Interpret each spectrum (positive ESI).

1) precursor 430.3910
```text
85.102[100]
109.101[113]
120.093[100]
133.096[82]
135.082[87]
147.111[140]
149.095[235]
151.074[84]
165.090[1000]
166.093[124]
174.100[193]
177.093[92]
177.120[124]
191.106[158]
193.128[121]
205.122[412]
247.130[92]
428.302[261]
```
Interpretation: Small ions: 133.096 C5H13N2O2+, 109.101 C8H13+, 85.102 C6H13+. Candidate ion formulas, none certain: C25H52NO4+, score 0.36. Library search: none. RT = 9.6 min

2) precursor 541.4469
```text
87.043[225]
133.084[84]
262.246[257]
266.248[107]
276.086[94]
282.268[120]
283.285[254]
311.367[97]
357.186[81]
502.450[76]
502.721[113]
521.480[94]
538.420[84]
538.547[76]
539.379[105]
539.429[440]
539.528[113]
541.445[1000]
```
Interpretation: Small ions: 87.043 C4H7O2+. Formula: undetermined. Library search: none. RT = 8.9 min

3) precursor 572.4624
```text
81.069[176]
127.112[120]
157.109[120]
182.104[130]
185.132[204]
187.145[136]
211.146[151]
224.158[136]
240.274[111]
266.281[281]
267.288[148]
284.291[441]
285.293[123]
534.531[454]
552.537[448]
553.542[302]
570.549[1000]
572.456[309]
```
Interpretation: Small ions: 127.112 C8H15O+, 81.069 C6H9+. Formula: undetermined. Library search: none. RT = 9.7 min

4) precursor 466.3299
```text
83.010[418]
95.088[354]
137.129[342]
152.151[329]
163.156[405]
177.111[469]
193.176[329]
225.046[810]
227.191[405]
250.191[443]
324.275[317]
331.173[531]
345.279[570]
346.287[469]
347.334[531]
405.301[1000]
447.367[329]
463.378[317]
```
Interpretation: Ion formula probably C23H49NO6P+. RT = 7.8 min

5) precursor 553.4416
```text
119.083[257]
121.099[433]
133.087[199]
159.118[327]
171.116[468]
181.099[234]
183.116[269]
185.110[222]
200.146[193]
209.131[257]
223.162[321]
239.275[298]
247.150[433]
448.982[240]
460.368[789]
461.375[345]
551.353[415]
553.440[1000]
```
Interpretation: Ion formula probably C40H57O+. RT = 9.8 min

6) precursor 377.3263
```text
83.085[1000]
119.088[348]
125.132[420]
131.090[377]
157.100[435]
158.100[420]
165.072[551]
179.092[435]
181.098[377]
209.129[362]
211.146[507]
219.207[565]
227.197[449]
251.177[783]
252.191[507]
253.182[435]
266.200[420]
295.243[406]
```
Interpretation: Small ions: 157.100 C12H13+, 125.132 C9H17+, 83.085 C6H11+. Formula: undetermined. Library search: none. RT = 9.3 min

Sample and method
Sample origin: Homo sapiens
Mass spectrometer: maXis impact HD
Preparation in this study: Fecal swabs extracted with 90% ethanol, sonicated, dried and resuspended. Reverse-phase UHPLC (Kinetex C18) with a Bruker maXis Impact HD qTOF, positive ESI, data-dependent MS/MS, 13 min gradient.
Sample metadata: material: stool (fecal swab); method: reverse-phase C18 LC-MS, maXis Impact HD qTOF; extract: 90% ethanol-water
Data set: American Gut Phase 1 - Metabolomics
